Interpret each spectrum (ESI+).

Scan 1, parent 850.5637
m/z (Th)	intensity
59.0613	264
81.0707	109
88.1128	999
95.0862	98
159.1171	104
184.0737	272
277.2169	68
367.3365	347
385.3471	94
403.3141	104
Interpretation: Fragments with one fitting formula: 95.0862 C7H11+, 88.1128 C5H14N+, 81.0707 C6H9+, 59.0613 C2H7N2+. Retention time: 870 s.

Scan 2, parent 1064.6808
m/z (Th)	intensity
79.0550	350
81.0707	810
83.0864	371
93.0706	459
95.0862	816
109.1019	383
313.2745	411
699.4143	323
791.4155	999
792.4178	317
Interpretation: Fragments with one fitting formula: 109.1019 C8H13+, 95.0862 C7H11+, 93.0706 C7H9+, 83.0864 C6H11+, 81.0707 C6H9+, 79.0550 C6H7+. Retention time: 872 s.

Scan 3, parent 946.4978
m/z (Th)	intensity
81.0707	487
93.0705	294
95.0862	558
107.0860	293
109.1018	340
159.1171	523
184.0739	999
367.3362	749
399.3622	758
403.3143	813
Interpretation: Fragments with one fitting formula: 109.1018 C8H13+, 107.0860 C8H11+, 95.0862 C7H11+, 93.0705 C7H9+, 81.0707 C6H9+. Retention time: 872 s.

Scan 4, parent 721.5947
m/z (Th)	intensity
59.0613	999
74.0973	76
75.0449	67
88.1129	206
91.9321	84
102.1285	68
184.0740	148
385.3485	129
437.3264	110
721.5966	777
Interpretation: Composition C42H82NaO7+; not identified further. This ion alone may not settle the call. Some main peaks are unassigned, so the spectrum may be mixed. Retention time: 873 s.

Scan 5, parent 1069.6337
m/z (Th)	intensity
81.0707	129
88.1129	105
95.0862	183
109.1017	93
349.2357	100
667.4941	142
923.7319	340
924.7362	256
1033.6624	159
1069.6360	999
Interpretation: Precursor loses HCl to 1033.6624. Fragments with one fitting formula: 109.1017 C8H13+, 95.0862 C7H11+, 88.1129 C5H14N+, 81.0707 C6H9+. Retention time: 873 s.

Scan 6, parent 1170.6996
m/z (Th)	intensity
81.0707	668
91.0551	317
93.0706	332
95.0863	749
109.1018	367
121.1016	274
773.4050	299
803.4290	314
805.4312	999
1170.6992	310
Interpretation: Fragments with one fitting formula: 121.1016 C9H13+, 109.1018 C8H13+, 95.0863 C7H11+, 93.0706 C7H9+, 91.0551 C7H7+, 81.0707 C6H9+. Retention time: 874 s.

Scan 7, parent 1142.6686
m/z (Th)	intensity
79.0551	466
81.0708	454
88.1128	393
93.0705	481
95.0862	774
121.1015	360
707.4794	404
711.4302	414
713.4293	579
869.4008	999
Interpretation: Fragments with one fitting formula: 95.0862 C7H11+, 93.0705 C7H9+, 88.1128 C5H14N+, 81.0708 C6H9+, 79.0551 C6H7+. Retention time: 875 s.

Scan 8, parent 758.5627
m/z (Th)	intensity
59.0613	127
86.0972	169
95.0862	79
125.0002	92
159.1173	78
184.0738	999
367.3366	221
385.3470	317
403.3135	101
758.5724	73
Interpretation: Likely the lipid PC 34:2 (C42H80NO8P, [M+H]+). This scan alone may not settle the call. Confidence 0.74. Retention time: 876 s.
Peak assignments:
86.0972 C5H12N+
95.0862 C7H11+
125.0002 C2H6O4P+
159.1173 C12H15+
367.3366 C27H43+
385.3470 C27H45O+
758.5724 C42H81NO8P+ precursor

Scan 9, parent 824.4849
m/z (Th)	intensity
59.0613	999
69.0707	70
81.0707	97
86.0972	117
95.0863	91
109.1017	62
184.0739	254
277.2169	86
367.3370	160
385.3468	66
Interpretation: Fragments with one fitting formula: 109.1017 C8H13+, 95.0863 C7H11+, 86.0972 C5H12N+, 81.0707 C6H9+, 69.0707 C5H9+, 59.0613 C2H7N2+. Retention time: 876 s.

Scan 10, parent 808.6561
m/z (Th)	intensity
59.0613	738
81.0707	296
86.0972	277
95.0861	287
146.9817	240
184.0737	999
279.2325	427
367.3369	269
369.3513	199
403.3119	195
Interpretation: Fragments with one fitting formula: 95.0861 C7H11+, 86.0972 C5H12N+, 81.0707 C6H9+, 59.0613 C2H7N2+. Retention time: 876 s.

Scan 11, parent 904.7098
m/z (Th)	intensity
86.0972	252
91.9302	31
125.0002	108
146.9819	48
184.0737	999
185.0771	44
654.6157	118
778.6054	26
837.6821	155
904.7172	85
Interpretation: C54H99NO7P+; most likely C54H98NO7P as [M+H]+. No structure assigned. This scan alone may not settle the call. Confidence 0.75. Retention time: 877 s.
Peak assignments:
86.0972 C5H12N+
125.0002 C2H6O4P+
837.6821 C50H94O7P+ loss of C4H5N
904.7172 C54H99NO7P+ precursor

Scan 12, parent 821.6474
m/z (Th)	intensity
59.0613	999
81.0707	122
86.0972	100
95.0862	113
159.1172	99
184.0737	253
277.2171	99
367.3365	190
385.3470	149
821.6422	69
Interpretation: Fragments with one fitting formula: 95.0862 C7H11+, 86.0972 C5H12N+, 81.0707 C6H9+, 59.0613 C2H7N2+. Retention time: 877 s.

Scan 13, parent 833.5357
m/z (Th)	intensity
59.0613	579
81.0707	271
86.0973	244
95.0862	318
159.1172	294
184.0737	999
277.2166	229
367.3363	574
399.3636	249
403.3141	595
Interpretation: Fragments with one fitting formula: 95.0862 C7H11+, 86.0973 C5H12N+, 81.0707 C6H9+, 59.0613 C2H7N2+. Retention time: 878 s.

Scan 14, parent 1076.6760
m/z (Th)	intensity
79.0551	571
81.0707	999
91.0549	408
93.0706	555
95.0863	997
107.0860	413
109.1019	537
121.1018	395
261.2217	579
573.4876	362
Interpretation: Fragments with one fitting formula: 121.1018 C9H13+, 109.1019 C8H13+, 107.0860 C8H11+, 95.0863 C7H11+, 93.0706 C7H9+, 91.0549 C7H7+, 81.0707 C6H9+, 79.0551 C6H7+. Retention time: 878 s.

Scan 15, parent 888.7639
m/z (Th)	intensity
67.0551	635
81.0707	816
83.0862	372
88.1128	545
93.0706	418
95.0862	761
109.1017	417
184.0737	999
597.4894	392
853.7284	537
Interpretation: Precursor loses H2O + NH3 to 853.7284. Fragments with one fitting formula: 109.1017 C8H13+, 95.0862 C7H11+, 93.0706 C7H9+, 88.1128 C5H14N+, 83.0862 C6H11+, 81.0707 C6H9+, 67.0551 C5H7+. Retention time: 880 s.

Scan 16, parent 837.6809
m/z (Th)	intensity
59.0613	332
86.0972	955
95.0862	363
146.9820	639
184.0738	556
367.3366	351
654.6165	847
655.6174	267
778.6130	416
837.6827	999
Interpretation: C47H95N2NaO6P+; most likely C47H95N2O6P as [M+Na]+. No structure assigned. Likely class: Sphingolipids. Confidence 0.87. Retention time: 880 s.
Peak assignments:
59.0613 C2H7N2+
86.0972 C5H12N+
95.0862 C7H11+
778.6130 C44H86NNaO6P+ loss of C3H9N
837.6827 C47H95N2NaO6P+ precursor

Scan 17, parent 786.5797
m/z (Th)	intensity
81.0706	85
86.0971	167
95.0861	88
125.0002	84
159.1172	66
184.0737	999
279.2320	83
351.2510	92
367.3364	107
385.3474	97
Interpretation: Fragments with one fitting formula: 95.0861 C7H11+, 86.0971 C5H12N+, 81.0706 C6H9+. Retention time: 880 s.

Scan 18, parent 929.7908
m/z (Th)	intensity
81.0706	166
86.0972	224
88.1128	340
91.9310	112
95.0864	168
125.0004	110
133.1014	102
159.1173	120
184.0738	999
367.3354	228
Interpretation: Fragments with one fitting formula: 95.0864 C7H11+, 88.1128 C5H14N+, 86.0972 C5H12N+, 81.0706 C6H9+. Retention time: 881 s.

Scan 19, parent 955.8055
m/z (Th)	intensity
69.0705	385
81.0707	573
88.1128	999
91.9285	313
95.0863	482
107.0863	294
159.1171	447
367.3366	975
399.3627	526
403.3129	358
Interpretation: Tentative composition C59H107N2O7+. This ion alone may not settle the call. Confidence 0.54. Retention time: 881 s.
Peak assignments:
69.0705 C5H9+
81.0707 C6H9+
88.1128 C5H14N+
95.0863 C7H11+
107.0863 C8H11+
159.1171 C12H15+
403.3129 C28H39N2+

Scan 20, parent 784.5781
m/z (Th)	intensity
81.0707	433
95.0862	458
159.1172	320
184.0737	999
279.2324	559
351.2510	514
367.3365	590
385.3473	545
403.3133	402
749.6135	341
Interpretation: Fragments with one fitting formula: 95.0862 C7H11+, 81.0707 C6H9+. Retention time: 881 s.

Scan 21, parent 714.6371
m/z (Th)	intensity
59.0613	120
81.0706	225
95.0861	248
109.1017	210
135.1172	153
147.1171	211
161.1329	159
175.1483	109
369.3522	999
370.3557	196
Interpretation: Tentative composition C46H84NO4+. Confidence 0.76. Retention time: 882 s.
Peak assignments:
81.0706 C6H9+
95.0861 C7H11+
109.1017 C8H13+
135.1172 C10H15+
147.1171 C11H15+
161.1329 C12H17+
175.1483 C13H19+
369.3522 C27H45+

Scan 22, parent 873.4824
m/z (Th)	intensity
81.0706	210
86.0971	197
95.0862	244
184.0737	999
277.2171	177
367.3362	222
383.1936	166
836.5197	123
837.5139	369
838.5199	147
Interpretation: Precursor loses HCl to 837.5139. Fragments with one fitting formula: 95.0862 C7H11+, 86.0971 C5H12N+, 81.0706 C6H9+. Retention time: 882 s.

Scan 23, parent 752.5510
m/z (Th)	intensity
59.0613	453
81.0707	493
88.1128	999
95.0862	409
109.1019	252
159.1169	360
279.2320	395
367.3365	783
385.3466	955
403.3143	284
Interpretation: Fragments with one fitting formula: 109.1019 C8H13+, 95.0862 C7H11+, 88.1128 C5H14N+, 81.0707 C6H9+, 59.0613 C2H7N2+. Retention time: 882 s.

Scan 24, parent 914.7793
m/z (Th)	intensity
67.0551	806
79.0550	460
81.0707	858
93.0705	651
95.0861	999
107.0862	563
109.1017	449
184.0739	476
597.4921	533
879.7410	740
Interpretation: Precursor loses H2O + NH3 to 879.7410. Fragments with one fitting formula: 109.1017 C8H13+, 107.0862 C8H11+, 95.0861 C7H11+, 93.0705 C7H9+, 81.0707 C6H9+, 79.0550 C6H7+, 67.0551 C5H7+. Retention time: 882 s.

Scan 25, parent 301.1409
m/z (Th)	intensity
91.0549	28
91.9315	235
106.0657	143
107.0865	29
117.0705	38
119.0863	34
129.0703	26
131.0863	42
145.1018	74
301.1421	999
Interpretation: Fragments with one fitting formula: 145.1018 C11H13+, 131.0863 C10H11+, 119.0863 C9H11+, 117.0705 C9H9+, 107.0865 C8H11+, 106.0657 C7H8N+, 91.0549 C7H7+. Retention time: 883 s.

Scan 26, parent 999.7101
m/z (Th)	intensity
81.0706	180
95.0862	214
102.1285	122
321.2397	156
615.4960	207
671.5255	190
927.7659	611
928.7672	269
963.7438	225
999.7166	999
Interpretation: Precursor loses HCl to 963.7438. Fragments with one fitting formula: 102.1285 C6H16N+, 95.0862 C7H11+, 81.0706 C6H9+. Retention time: 884 s.

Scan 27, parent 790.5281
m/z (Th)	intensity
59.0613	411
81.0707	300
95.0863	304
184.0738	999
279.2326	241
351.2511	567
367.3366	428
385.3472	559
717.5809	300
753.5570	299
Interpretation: Tentative composition C41H77NO11P+. This scan alone may not settle the call. Confidence 0.70. Retention time: 884 s.
Peak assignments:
81.0707 C6H9+
95.0863 C7H11+
279.2326 C18H31O2+
367.3366 C27H43+
385.3472 C27H45O+
Structure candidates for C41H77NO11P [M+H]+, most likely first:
CCCCCCCCCCCCCCC(=O)OCC(COP(=O)(O)OCC[N+](C)(C)C)OC(=O)CC=CCC1C(O)CC(O)C1C=CC(O)CCCCC: 0.06
CCCCCCCCCCCCCCC(=O)OC(COC(=O)CC=CCC1C(O)CC(O)C1C=CC(O)CCCCC)COP(=O)(O)OCC[N+](C)(C)C: 0.05
CCCCCCCCCCCCCCCC(=O)OCC(COP(=O)(O)OCC[N+](C)(C)C)OC(=O)CCCCCCCC(C=CC=O)OC1CCCCO1: 0.03
something else: 0.86

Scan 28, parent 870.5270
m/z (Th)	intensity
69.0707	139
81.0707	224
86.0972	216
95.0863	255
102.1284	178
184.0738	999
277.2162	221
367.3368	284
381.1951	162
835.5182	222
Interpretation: Fragments with one fitting formula: 102.1284 C6H16N+, 95.0863 C7H11+, 86.0972 C5H12N+, 81.0707 C6H9+, 69.0707 C5H9+. Retention time: 885 s.

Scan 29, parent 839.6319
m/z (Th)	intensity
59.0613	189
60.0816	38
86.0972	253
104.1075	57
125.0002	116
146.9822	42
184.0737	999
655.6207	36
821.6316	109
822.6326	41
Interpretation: Fragments with one fitting formula: 104.1075 C5H14NO+, 86.0972 C5H12N+, 59.0613 C2H7N2+. Retention time: 886 s.

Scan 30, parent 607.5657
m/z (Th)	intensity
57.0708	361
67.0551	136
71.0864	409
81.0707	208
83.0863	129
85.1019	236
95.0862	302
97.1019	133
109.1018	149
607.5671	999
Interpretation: C39H75O4+; most likely C39H76O5 as [M+H-H2O]+. No structure assigned. Likely class: Glycerolipids. Confidence 0.88. Retention time: 887 s.
Peak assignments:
57.0708 C4H9+
67.0551 C5H7+
71.0864 C5H11+
81.0707 C6H9+
83.0863 C6H11+
85.1019 C6H13+
95.0862 C7H11+
97.1019 C7H13+
109.1018 C8H13+
607.5671 C39H75O4+ precursor

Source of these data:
Source: Homo sapiens
Instrument: Q-Exactive
Preparation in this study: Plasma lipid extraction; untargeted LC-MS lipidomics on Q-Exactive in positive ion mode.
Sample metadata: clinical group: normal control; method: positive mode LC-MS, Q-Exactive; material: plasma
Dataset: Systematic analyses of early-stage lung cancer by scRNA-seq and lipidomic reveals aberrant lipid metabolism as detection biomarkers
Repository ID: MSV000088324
